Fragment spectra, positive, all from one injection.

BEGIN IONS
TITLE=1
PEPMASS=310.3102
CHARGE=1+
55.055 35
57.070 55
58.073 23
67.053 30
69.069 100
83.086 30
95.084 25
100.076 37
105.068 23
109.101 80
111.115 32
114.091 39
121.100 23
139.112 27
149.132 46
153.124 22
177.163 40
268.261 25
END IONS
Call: Probably FA 20:1 amide, C20H39NO, as [M+H]+. RT = 457 s

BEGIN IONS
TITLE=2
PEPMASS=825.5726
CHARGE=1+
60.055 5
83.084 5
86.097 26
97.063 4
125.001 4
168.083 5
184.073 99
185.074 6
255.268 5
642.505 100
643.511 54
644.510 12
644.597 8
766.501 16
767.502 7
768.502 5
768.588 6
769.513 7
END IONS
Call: Tentative composition C43H83N2NaO9P+. RT = 464 s.
Peak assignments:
  769.513 C39H75N2NaO9P+ (C4H8 lost)
  766.501 C40H74NNaO9P+ (C3H9N lost)
  255.268 C17H35O+
  86.097 C5H12N+

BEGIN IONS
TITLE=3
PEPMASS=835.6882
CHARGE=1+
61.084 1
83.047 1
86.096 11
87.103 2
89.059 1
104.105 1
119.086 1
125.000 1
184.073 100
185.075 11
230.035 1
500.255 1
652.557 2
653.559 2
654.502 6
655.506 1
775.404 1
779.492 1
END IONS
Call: Composition C46H96N2O8P+; not identified further. Class: Glycerophospholipids. RT = 471 s.
Peak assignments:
  86.096 C5H12N+

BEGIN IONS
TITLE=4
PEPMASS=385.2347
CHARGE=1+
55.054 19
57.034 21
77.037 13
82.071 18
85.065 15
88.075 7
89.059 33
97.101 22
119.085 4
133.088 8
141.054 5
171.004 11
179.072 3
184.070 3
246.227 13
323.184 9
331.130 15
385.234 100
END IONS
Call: [M+Na]+ of C22H34O4; probably Diheptyl phthalate, CCCCCCCOC(=O)c1ccccc1C(=O)OCCCCCCC or a near isomer. Class: Benzene and substituted derivatives. Another ion of the same compound would help confirm this. RT = 475 s.
Peak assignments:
  385.234 C22H34NaO4+ (precursor)
  141.054 C7H9O3+
  119.085 C9H11+
  97.101 C7H13+
  85.065 C5H9O+
  55.054 C4H7+

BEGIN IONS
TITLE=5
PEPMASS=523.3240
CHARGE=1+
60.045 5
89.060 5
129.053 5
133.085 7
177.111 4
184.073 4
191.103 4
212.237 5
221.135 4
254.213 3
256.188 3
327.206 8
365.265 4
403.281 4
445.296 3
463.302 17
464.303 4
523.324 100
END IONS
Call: Ion C27H48NaO8+, likely [M+Na]+ of C27H48O8; structure open. RT = 479 s.
Structure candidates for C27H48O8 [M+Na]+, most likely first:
  2,3-diacetyloxypropyl 12-acetyloxyoctadecanoate, CCCCCCC(CCCCCCCCCCC(=O)OCC(COC(C)=O)OC(C)=O)OC(C)=O 0.40
  CCCCCCCC(CCCCCCCCCC(=O)OCC(COC(C)=O)OC(C)=O)OC(C)=O 0.08
  not listed 0.52
Peak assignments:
  523.324 C27H48NaO8+ (precursor)
  463.302 C25H44NaO6+ (C2H4O2 lost)
  445.296 C27H41O5+ (H7NaO3 lost)
  403.281 C23H40NaO4+
  365.265 C20H38NaO4+
  191.103 C10H16NaO2+
  129.053 C4H10NaO3+

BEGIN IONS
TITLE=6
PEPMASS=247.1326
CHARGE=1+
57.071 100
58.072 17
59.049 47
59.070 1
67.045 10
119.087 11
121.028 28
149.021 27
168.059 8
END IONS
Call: Tentative composition C15H19O3+. RT = 480 s.
Peak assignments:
  121.028 C7H5O2+
  59.049 C3H7O+
  57.071 C4H9+

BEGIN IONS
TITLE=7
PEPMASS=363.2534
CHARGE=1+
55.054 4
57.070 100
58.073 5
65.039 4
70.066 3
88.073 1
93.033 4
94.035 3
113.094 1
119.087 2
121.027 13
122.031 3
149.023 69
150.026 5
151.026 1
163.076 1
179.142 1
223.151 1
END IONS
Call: Tentatively Diheptyl phthalate, CCCCCCCOC(=O)c1ccccc1C(=O)OCCCCCCC or a related isomer (C22H34O4, [M+H]+). Class: Benzene and substituted derivatives. RT = 485 s.
Structure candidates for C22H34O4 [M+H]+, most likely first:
  Diisoheptyl phthalate, CC(C)CCCCOC(=O)c1ccccc1C(=O)OCCCCC(C)C 0.30
  Diheptyl phthalate, CCCCCCCOC(=O)c1ccccc1C(=O)OCCCCCCC 0.13
  bis(4,4-dimethylpentyl) benzene-1,2-dicarboxylate, CC(C)(C)CCCOC(=O)c1ccccc1C(=O)OCCCC(C)(C)C 0.08
  bis(2-ethylpentyl) benzene-1,2-dicarboxylate, CCCC(CC)COC(=O)c1ccccc1C(=O)OCC(CC)CCC 0.05
  bis(4-methylhexyl) benzene-1,2-dicarboxylate, CCC(C)CCCOC(=O)c1ccccc1C(=O)OCCCC(C)CC 0.05
  not listed 0.39
Peak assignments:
  149.023 C8H5O3+
  121.027 C7H5O2+
  65.039 C5H5+
  57.070 C4H9+

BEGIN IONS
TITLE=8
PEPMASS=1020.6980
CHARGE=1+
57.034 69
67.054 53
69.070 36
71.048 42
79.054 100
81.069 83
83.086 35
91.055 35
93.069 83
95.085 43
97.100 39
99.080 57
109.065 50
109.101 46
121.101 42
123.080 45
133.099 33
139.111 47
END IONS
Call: Low-mass fragments fit 121.101 C9H13+, 109.101 C8H13+, 97.100 C7H13+, 95.085 C7H11+, 93.069 C7H9+, 91.055 C7H7+, 83.086 C6H11+, 81.069 C6H9+, 79.054 C6H7+, 69.070 C5H9+, 67.054 C5H7+, 57.034 C3H5O+. RT = 494 s

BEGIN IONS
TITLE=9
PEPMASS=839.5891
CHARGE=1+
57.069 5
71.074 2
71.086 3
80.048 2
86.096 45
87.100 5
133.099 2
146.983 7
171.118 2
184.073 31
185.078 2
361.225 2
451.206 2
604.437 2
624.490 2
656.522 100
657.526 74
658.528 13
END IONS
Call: A weak lead: PC 38:6;O, C46H80NO9P, [M+NH4]+. Another ion of the same compound would help confirm this. RT = 502 s.
Peak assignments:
  86.096 C5H12N+
  57.069 C4H9+

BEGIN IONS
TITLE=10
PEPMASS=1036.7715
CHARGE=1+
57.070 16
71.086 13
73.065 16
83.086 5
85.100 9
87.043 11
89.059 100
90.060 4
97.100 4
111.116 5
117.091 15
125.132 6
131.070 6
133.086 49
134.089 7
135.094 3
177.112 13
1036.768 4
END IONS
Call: Ion C52H110NO18+, likely [M+NH4]+ of C52H106O18; structure open. RT = 513 s.
Structure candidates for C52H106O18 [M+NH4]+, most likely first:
  CCCCCCCCCCCCCCCCCCOCCOCCOCCOCCOCCOCCOCCOCCOCCOCCOCCOCCOCCOCCOCCOCCOCCO 0.48
  not listed 0.52
Peak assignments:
  1036.768 C52H110NO18+ (precursor)
  177.112 C8H17O4+
  133.086 C6H13O3+
  131.070 C6H11O3+
  125.132 C9H17+
  117.091 C6H13O2+
  111.116 C8H15+
  89.059 C4H9O2+
  87.043 C4H7O2+
  85.100 C6H13+
  83.086 C6H11+
  73.065 C4H9O+
  71.086 C5H11+
  57.070 C4H9+

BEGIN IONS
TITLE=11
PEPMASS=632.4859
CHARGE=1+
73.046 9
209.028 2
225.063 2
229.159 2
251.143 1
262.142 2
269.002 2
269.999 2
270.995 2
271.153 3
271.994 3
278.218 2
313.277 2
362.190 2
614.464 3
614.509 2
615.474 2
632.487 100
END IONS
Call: Composition C36H67NNaO6+; not identified further. Another ion of the same compound would help confirm this. RT = 514 s

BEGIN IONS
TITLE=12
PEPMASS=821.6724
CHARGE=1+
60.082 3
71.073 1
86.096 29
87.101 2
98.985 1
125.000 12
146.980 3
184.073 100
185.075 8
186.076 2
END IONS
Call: Tentative composition C45H94N2O8P+. RT = 517 s.
Peak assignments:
  125.000 C2H6O4P+
  86.096 C5H12N+

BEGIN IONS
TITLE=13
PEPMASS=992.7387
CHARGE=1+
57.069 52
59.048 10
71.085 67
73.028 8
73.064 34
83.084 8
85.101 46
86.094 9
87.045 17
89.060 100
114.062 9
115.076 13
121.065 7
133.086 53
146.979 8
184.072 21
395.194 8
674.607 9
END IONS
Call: Tentatively CCCCCCCCCCCCCCCCCCOCCOCCOCCOCCOCCOCCOCCOCCOCCOCCOCCOCCOCCOCCOCCOCCO or a related isomer (C50H102O17, [M+NH4]+). RT = 517 s.
Structure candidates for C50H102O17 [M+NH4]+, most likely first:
  CCCCCCCCCCCCCCCCCCOCCOCCOCCOCCOCCOCCOCCOCCOCCOCCOCCOCCOCCOCCOCCOCCO 0.40
  CC(C)CCCCCCCCCCCCCCCOCCOCCOCCOCCOCCOCCOCCOCCOCCOCCOCCOCCOCCOCCOCCOCCO 0.07
  not listed 0.53
Peak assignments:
  133.086 C6H13O3+
  121.065 C8H9O+
  115.076 C6H11O2+
  89.060 C4H9O2+
  87.045 C4H7O2+
  85.101 C6H13+
  73.064 C4H9O+
  73.028 C3H5O2+
  71.085 C5H11+
  57.069 C4H9+

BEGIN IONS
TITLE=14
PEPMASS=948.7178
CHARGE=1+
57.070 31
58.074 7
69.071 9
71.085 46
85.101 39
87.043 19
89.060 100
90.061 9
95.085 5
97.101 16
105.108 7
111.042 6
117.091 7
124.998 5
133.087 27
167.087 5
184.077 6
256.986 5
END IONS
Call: Ion C48H102NO16+, likely [M+NH4]+ of C48H98O16; structure open. Class: Organooxygen compounds. RT = 519 s.
Structure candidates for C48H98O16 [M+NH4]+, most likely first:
  CCCCCCCCCCCCCCCCCCOCCOCCOCCOCCOCCOCCOCCOCCOCCOCCOCCOCCOCCOCCOCCO 0.48
  not listed 0.52
Peak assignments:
  133.087 C6H13O3+
  117.091 C6H13O2+
  97.101 C7H13+
  95.085 C7H11+
  89.060 C4H9O2+
  87.043 C4H7O2+
  85.101 C6H13+
  71.085 C5H11+
  69.071 C5H9+
  57.070 C4H9+

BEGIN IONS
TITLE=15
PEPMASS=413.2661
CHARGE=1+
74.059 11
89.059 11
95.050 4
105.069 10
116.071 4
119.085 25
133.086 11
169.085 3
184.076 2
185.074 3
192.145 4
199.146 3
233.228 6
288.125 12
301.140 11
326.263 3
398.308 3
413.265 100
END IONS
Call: Tentative composition C24H38NaO4+. This scan alone may not settle the call. RT = 520 s.
Peak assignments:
  413.265 C24H38NaO4+ (precursor)
  301.140 C16H22NaO4+
  169.085 C9H13O3+
  119.085 C9H11+
  95.050 C6H7O+

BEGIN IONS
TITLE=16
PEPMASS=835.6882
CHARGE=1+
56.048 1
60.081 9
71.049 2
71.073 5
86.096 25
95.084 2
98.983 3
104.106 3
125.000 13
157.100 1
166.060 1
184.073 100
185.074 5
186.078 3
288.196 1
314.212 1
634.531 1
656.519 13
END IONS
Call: Composition C46H96N2O8P+; not identified further. RT = 523 s.
Peak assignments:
  656.519 C34H75NO8P+
  125.000 C2H6O4P+
  86.096 C5H12N+
  60.081 C3H10N+

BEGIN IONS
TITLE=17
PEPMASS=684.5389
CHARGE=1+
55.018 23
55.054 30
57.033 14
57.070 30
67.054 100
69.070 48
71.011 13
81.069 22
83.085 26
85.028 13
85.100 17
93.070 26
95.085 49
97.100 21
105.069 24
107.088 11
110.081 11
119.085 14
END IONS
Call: Tentative composition C39H74NO8+. RT = 544 s.
Peak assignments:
  119.085 C9H11+
  95.085 C7H11+
  93.070 C7H9+
  85.100 C6H13+
  85.028 C4H5O2+
  83.085 C6H11+
  81.069 C6H9+
  69.070 C5H9+
  67.054 C5H7+
  57.070 C4H9+
  57.033 C3H5O+
  55.054 C4H7+
  55.018 C3H3O+

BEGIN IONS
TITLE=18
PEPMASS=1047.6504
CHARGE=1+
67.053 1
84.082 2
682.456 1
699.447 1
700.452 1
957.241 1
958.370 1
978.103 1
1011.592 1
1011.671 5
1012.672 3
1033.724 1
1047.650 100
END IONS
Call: Losses from the precursor: HCl to 1011.671. Low-mass fragments fit 84.082 C5H10N+. RT = 547 s

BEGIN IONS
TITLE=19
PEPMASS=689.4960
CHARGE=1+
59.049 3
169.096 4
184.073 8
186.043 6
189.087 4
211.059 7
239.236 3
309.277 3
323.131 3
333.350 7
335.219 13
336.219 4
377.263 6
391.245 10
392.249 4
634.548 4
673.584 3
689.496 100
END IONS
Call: Low-mass fragments fit 59.049 C3H7O+. RT = 547 s

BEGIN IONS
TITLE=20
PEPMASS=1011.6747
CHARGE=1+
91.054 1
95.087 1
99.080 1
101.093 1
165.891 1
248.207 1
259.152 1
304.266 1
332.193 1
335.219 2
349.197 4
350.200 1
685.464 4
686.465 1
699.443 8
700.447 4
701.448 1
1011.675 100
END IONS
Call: Tentative composition C57H96NaO13+. RT = 558 s.
Peak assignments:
  1011.675 C57H96NaO13+ (precursor)
  335.219 C18H32NaO4+
  259.152 C11H24NaO5+
  99.080 C6H11O+
  91.054 C7H7+

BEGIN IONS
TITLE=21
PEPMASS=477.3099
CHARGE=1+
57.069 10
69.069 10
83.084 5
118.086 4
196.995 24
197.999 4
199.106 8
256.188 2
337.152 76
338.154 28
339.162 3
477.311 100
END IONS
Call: Ion C26H47NaO4P+, likely [M+Na]+ of C26H47O4P; structure open. RT = 572 s.
Structure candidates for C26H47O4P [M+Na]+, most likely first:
  bis(8-methylnonyl) phenyl phosphate, CC(C)CCCCCCCOP(=O)(OCCCCCCCC(C)C)Oc1ccccc1 0.41
  didecyl phenyl phosphate, CCCCCCCCCCOP(=O)(OCCCCCCCCCC)Oc1ccccc1 0.22
  (4-hydroxyphenyl) bis(8-methylnonyl) phosphite, CC(C)CCCCCCCOP(OCCCCCCCC(C)C)Oc1ccc(O)cc1 0.05
  not listed 0.32
Peak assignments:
  477.311 C26H47NaO4P+ (precursor)
  337.152 C16H27NaO4P+
  69.069 C5H9+
  57.069 C4H9+

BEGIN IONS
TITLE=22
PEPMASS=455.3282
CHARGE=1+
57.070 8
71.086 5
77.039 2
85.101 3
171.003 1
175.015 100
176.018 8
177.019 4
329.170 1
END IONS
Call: Tentative composition C26H48O4P+. RT = 579 s.
Structure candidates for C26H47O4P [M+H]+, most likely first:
  bis(8-methylnonyl) phenyl phosphate, CC(C)CCCCCCCOP(=O)(OCCCCCCCC(C)C)Oc1ccccc1 0.15
  didecyl phenyl phosphate, CCCCCCCCCCOP(=O)(OCCCCCCCCCC)Oc1ccccc1 0.08
  not listed 0.77
Peak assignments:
  175.015 C6H8O4P+
  71.086 C5H11+
  57.070 C4H9+

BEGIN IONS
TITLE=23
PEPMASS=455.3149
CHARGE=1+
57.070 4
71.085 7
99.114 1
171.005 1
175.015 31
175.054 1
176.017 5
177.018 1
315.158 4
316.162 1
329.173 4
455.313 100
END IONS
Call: Tentative composition C27H44NaO4+. Another ion of the same compound would help confirm this. RT = 584 s.
Peak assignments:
  455.313 C27H44NaO4+ (precursor)
  329.173 C18H26NaO4+
  315.158 C17H24NaO4+
  71.085 C5H11+
  57.070 C4H9+

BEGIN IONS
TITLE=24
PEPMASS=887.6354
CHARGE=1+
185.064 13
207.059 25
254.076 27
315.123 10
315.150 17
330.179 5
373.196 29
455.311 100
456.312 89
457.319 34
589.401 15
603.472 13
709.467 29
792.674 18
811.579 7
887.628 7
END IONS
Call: Tentative composition C54H88NaO8+. This scan alone may not settle the call. RT = 589 s

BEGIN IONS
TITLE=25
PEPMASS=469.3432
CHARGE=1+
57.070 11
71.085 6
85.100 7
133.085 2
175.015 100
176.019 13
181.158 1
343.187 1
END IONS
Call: Tentative composition C27H50O4P+. RT = 593 s.
Peak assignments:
  175.015 C6H8O4P+
  71.085 C5H11+
  57.070 C4H9+

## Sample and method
Organism or sample type: Tunicata
Acquired on: 6545 Q-TOF LC/MS
Preparation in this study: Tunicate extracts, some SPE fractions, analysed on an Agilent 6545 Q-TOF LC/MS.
Method: Agilent 6545 Q-TOF LC/MS
Material: tunicate
Title: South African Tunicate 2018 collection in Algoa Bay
